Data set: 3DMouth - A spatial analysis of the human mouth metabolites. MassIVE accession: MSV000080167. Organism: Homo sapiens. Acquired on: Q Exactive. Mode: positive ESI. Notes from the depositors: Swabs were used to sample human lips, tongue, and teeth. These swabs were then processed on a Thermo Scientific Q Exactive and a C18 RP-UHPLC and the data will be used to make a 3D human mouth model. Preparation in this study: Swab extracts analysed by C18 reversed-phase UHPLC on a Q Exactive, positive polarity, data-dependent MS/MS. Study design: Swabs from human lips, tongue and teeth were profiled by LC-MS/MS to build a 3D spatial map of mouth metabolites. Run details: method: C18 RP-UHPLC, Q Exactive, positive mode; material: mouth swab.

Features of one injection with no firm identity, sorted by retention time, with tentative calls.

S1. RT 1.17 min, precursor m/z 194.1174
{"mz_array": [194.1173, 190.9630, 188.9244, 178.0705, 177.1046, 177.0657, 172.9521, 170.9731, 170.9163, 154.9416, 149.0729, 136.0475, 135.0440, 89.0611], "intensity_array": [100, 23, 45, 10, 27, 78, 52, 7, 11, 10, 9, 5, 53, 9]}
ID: The ion is C11H16NO2+. Some main peaks are unassigned, so the spectrum may be mixed.

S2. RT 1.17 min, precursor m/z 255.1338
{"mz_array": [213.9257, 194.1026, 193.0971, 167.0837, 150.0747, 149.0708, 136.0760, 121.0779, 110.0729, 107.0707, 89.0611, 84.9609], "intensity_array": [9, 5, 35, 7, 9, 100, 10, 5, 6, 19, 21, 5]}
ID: Tentative composition C12H19N2O4+. The call may need more than this one scan.
Candidates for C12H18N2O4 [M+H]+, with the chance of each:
- Cc1ccc(NC(=O)OCCOCCO)cc1N 0.10
- Cc1ccc(N)cc1NC(=O)OCCOCCO 0.07
- not listed 0.83
Peak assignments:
- m/z 193.0971 C10H13N2O2+ (C2H6O2 lost)
- m/z 149.0708 C8H9N2O+ (C4H10O3 lost)
- m/z 136.0760 C8H10NO+ (C4H9NO3 lost)
- m/z 107.0707 C4H11O3+ (C8H8N2O lost)

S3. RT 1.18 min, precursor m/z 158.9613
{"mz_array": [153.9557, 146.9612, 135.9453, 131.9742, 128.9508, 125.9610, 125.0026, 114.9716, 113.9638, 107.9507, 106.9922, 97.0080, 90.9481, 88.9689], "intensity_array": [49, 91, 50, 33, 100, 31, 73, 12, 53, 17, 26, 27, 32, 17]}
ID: Likely inorganic or metal-containing ion.

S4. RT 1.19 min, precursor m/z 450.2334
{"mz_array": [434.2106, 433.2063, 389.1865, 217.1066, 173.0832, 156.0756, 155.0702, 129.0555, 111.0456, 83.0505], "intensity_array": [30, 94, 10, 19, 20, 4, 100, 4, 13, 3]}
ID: Likely 1,4,7,14,17,20-hexaoxacyclohexacosane-8,13,21,26-tetrone, O=C1CCCCC(=O)OCCOCCOC(=O)CCCCC(=O)OCCOCCO1 (C20H32O10, [M+NH4]+).
Candidates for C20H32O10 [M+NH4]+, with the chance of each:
- 1,4,7,14,17,20-hexaoxacyclohexacosane-8,13,21,26-tetrone, O=C1CCCCC(=O)OCCOCCOC(=O)CCCCC(=O)OCCOCCO1 0.74
- not listed 0.26
Peak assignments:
- m/z 433.2063 C20H33O10+ (NH3 lost)
- m/z 217.1066 C10H17O5+
- m/z 173.0832 C11H11NO+•

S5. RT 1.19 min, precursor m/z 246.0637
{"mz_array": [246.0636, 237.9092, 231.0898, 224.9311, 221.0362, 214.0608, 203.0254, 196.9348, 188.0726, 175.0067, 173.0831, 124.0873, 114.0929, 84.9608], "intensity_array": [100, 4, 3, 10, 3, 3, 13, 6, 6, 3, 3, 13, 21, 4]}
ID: Tentative composition C10H13KN3O2+. Another ion of the same compound would help confirm this.

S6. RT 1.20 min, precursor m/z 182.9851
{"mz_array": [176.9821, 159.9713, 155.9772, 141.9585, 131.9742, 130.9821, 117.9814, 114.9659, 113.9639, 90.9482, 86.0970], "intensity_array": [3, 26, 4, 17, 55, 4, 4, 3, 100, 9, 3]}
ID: Likely inorganic or metal-containing ion.

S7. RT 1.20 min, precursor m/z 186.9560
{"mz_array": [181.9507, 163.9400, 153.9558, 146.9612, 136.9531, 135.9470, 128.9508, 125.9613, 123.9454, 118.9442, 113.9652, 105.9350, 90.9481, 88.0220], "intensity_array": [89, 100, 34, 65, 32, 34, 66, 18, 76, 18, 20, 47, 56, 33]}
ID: Likely inorganic or metal-containing ion.

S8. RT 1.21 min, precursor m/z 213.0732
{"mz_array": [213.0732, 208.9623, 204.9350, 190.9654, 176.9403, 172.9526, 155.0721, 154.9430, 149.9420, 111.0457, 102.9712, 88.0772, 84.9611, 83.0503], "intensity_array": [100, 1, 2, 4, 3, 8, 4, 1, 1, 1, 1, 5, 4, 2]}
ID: Tentative composition C8H14NaO5+. A better scan would help confirm this.

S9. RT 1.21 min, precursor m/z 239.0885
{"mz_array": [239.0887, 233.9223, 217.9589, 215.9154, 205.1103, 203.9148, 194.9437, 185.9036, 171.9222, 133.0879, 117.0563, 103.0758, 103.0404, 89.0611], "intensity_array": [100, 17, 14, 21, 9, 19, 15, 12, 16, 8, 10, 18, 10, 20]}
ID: Tentative composition C10H16NaO5+. Another ion of the same compound would help confirm this.

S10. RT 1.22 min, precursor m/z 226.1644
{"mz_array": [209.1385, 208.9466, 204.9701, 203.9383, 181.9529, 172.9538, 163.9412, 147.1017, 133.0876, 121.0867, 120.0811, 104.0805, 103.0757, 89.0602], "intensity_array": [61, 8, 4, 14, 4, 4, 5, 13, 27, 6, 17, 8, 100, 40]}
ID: Likely COCCOCCOCCOCCO (C9H20O5, [M+NH4]+). Class: Organooxygen compounds.
Candidates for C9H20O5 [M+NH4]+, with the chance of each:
- COCCOCCOCCOCCO 0.81
- not listed 0.19
Peak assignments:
- m/z 209.1385 C9H21O5+ (NH3 lost)
- m/z 147.1017 C7H15O3+ (*CCOCCOCCOC)
- m/z 103.0757 C5H11O2+ (*CCOCCOC)
- m/z 89.0602 C4H9O2+ (C5H15NO3 lost)

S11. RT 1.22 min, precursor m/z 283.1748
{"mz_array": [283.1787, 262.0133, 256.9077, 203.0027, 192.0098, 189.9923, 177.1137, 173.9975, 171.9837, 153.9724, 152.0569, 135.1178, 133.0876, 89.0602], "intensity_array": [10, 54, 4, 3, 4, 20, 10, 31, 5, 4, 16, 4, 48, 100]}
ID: The ion is C12H27O7+. A better scan would help confirm this. Some main peaks are unassigned, so the spectrum may be mixed.

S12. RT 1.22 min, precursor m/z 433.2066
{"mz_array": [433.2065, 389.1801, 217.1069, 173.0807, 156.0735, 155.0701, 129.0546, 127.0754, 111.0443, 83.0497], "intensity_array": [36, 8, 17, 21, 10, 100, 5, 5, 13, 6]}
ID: [M+H]+ of C20H32O10; best candidate, uncertain: 1,4,7,14,17,20-hexaoxacyclohexacosane-8,13,21,26-tetrone, O=C1CCCCC(=O)OCCOCCOC(=O)CCCCC(=O)OCCOCCO1.
Candidates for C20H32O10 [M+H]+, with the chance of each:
- 1,4,7,14,17,20-hexaoxacyclohexacosane-8,13,21,26-tetrone, O=C1CCCCC(=O)OCCOCCOC(=O)CCCCC(=O)OCCOCCO1 0.67
- not listed 0.33
Peak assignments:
- m/z 433.2065 C20H33O10+ (precursor)
- m/z 389.1801 C18H29O9+ (C2H4O lost)
- m/z 217.1069 C10H17O5+
- m/z 173.0807 C8H13O4+
- m/z 129.0546 C6H9O3+
- m/z 127.0754 C7H11O2+
- m/z 111.0443 C6H7O2+
- m/z 83.0497 C5H7O+

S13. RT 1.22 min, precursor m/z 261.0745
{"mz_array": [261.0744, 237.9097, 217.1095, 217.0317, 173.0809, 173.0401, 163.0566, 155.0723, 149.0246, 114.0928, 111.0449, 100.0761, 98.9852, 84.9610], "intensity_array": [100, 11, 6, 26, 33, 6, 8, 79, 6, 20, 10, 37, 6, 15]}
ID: Fragments with one fitting formula: 111.0449 C6H7O2+, 100.0761 C5H10NO+.

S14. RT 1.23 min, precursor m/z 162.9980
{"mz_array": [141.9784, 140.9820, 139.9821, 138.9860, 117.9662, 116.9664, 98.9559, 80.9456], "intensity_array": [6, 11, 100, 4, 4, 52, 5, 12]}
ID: Likely inorganic or metal-containing ion.

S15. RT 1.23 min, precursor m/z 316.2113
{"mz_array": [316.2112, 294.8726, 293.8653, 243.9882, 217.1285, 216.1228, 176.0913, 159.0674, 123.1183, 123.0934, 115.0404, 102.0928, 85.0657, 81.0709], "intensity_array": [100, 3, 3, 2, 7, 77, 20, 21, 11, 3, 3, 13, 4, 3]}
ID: [M+H]+ of C16H29NO5; best candidate, uncertain: COC(=O)CCC(=O)OCCN1C(C)(C)CC(O)CC1(C)C.
Candidates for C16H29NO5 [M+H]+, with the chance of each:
- COC(=O)CCC(=O)OCCN1C(C)(C)CC(O)CC1(C)C 0.64
- C=C(CC(=O)OC)OOCCN1C(C)(C)CC(O)CC1(C)C 0.06
- COC(=O)CCC(=O)OCCN1C(C)(C)CCC(O)C1(C)C 0.03
- not listed 0.27
Peak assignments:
- m/z 316.2112 C16H30NO5+ (precursor)
- m/z 216.1228 C10H18NO4+ (C6H12O lost)
- m/z 176.0913 C7H14NO4+ (C9H16O lost)
- m/z 159.0674 C10H9NO+•
- m/z 85.0657 C5H9O+

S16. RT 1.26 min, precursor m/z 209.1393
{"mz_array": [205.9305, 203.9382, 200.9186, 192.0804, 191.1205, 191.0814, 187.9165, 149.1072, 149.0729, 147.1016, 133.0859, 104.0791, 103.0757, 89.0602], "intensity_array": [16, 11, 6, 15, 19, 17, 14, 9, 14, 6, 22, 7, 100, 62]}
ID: Likely COCCOCCOCCOCCO (C9H20O5, [M+H]+). Class: Organooxygen compounds.
Candidates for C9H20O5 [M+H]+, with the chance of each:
- COCCOCCOCCOCCO 0.74
- not listed 0.26
Peak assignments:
- m/z 147.1016 C7H15O3+ (*CCOCCOCCOC)
- m/z 103.0757 C5H11O2+ (*CCOCCOC)
- m/z 89.0602 C4H9O2+ (C5H12O3 lost)

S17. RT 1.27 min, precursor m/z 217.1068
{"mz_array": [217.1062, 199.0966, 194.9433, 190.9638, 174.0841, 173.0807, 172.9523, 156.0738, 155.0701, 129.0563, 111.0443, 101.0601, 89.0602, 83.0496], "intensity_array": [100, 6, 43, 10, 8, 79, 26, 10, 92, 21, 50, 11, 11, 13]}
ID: Likely Lactone G (AA-DEG), O=C1CCCCC(=O)OCCOCCO1 (C10H16O5, [M+H]+). A better scan would help confirm this.
Candidates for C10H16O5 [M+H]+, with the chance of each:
- Lactone G (AA-DEG), O=C1CCCCC(=O)OCCOCCO1 0.70
- not listed 0.30
Peak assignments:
- m/z 217.1062 C10H17O5+ (precursor)
- m/z 199.0966 C10H15O4+ (H2O lost)
- m/z 173.0807 C8H13O4+ (C2H4O lost)
- m/z 111.0443 C6H7O2+ (C4H10O3 lost)
- m/z 101.0601 C5H9O2+ (C5H8O3 lost)
- m/z 89.0602 C4H9O2+ (C6H8O3 lost)
- m/z 83.0496 C5H7O+ (C5H10O4 lost)

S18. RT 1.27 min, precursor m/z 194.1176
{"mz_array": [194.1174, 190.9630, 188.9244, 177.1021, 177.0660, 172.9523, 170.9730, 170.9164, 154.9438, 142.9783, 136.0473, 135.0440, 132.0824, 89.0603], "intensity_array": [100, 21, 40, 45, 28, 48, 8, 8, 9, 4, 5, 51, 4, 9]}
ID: The ion is C11H16NO2+. Some main peaks are unassigned, so the spectrum may be mixed.

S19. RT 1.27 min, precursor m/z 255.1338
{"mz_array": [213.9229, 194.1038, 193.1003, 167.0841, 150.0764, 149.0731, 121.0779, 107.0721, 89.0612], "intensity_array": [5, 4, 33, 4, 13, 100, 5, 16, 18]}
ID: Tentative composition C12H19N2O4+. The call may need more than this one scan. Some main peaks are unassigned, so the spectrum may be mixed.

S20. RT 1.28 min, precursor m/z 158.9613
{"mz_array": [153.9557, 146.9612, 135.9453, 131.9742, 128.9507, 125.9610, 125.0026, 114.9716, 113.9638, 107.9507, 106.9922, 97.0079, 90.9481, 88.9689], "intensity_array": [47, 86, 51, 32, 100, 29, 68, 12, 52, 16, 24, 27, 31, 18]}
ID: Likely inorganic or metal-containing ion.

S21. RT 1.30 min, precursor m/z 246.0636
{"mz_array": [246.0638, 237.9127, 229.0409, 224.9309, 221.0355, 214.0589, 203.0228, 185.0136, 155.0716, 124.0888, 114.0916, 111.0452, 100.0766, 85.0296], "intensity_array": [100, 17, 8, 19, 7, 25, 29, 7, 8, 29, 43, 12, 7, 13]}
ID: Tentative composition C10H13KN3O2+. Another ion of the same compound would help confirm this.
Peak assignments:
- m/z 246.0638 C10H13KN3O2+ (precursor)
- m/z 203.0228 C8H8KN2O2+ (C2H5N lost)
- m/z 114.0916 C6H12NO+ (C4HKN2O lost)
- m/z 111.0452 C6H7O2+ (C4H6KN3 lost)
- m/z 100.0766 C5H10NO+ (C5H3KN2O lost)
- m/z 85.0296 C4H5O2+ (C6H8KN3 lost)

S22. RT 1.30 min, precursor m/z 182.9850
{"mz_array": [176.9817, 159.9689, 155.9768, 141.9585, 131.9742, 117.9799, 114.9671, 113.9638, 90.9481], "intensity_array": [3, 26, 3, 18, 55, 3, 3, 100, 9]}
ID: Likely inorganic or metal-containing ion.

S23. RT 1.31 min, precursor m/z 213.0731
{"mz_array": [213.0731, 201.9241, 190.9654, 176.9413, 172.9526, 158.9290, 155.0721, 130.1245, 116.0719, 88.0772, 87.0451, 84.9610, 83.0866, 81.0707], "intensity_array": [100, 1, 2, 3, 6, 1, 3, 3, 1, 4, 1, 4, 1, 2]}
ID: Fragments with one fitting formula: 87.0451 C4H7O2+, 83.0866 C6H11+, 81.0707 C6H9+.

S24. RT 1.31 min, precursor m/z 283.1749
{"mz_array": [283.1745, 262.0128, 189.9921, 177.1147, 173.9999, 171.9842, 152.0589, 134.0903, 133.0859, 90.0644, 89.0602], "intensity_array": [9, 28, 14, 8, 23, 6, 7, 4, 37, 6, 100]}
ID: [M+H]+ of C12H26O7; best candidate, uncertain: Hexaethylene glycol, OCCOCCOCCOCCOCCOCCO. Class: Organooxygen compounds.
Candidates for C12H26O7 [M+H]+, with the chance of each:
- Hexaethylene glycol, OCCOCCOCCOCCOCCOCCO 0.69
- not listed 0.31
Peak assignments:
- m/z 283.1745 C12H27O7+ (precursor)
- m/z 89.0602 C4H9O2+ (C8H18O5 lost)

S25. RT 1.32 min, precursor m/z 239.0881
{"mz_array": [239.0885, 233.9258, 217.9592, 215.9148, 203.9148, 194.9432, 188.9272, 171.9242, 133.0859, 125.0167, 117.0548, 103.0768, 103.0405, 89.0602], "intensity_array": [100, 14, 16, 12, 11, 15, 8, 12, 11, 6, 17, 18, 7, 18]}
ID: Tentative composition C10H16NaO5+. Another ion of the same compound would help confirm this.

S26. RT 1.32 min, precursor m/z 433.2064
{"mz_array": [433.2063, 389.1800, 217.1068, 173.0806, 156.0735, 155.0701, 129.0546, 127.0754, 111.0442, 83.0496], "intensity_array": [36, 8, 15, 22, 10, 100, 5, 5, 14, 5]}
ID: [M+H]+ of C20H32O10; best candidate, uncertain: 1,4,7,14,17,20-hexaoxacyclohexacosane-8,13,21,26-tetrone, O=C1CCCCC(=O)OCCOCCOC(=O)CCCCC(=O)OCCOCCO1. Class: Carboxylic acids and derivatives.
Candidates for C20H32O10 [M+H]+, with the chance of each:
- 1,4,7,14,17,20-hexaoxacyclohexacosane-8,13,21,26-tetrone, O=C1CCCCC(=O)OCCOCCOC(=O)CCCCC(=O)OCCOCCO1 0.67
- not listed 0.33
Peak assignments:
- m/z 433.2063 C20H33O10+ (precursor)
- m/z 389.1800 C18H29O9+ (C2H4O lost)
- m/z 217.1068 C10H17O5+
- m/z 173.0806 C8H13O4+
- m/z 129.0546 C6H9O3+
- m/z 127.0754 C7H11O2+
- m/z 111.0442 C6H7O2+
- m/z 83.0496 C5H7O+

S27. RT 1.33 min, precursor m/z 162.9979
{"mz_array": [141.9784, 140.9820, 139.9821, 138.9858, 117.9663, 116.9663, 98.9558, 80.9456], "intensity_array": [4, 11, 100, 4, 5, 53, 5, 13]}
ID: Likely inorganic or metal-containing ion.

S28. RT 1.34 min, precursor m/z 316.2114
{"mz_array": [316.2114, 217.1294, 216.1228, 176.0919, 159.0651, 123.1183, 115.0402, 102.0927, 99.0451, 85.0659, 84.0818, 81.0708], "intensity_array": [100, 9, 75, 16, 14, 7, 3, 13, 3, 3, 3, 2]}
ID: [M+H]+ of C16H29NO5; best candidate, uncertain: COC(=O)CCC(=O)OCCN1C(C)(C)CC(O)CC1(C)C.
Candidates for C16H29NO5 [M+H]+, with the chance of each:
- COC(=O)CCC(=O)OCCN1C(C)(C)CC(O)CC1(C)C 0.65
- C=C(CC(=O)OC)OOCCN1C(C)(C)CC(O)CC1(C)C 0.06
- COC(=O)CCC(=O)OCCN1C(C)(C)CCC(O)C1(C)C 0.03
- not listed 0.26
Peak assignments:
- m/z 316.2114 C16H30NO5+ (precursor)
- m/z 216.1228 C10H18NO4+ (C6H12O lost)
- m/z 176.0919 C7H14NO4+ (C9H16O lost)
- m/z 159.0651 C7H11O4+ (C9H19NO lost)

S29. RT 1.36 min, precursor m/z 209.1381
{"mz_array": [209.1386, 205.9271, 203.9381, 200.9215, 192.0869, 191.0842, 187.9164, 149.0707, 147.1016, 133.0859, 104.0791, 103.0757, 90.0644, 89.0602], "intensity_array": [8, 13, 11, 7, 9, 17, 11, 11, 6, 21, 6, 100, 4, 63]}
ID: Tentatively COCCOCCOCCOCCO or a related isomer (C9H20O5, [M+H]+). Class: Organooxygen compounds.
Candidates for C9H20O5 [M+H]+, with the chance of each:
- COCCOCCOCCOCCO 0.34
- not listed 0.66
Peak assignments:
- m/z 209.1386 C9H21O5+ (precursor)
- m/z 147.1016 C7H15O3+ (C2H6O2 lost)
- m/z 103.0757 C5H11O2+ (C4H10O3 lost)
- m/z 89.0602 C4H9O2+ (C5H12O3 lost)
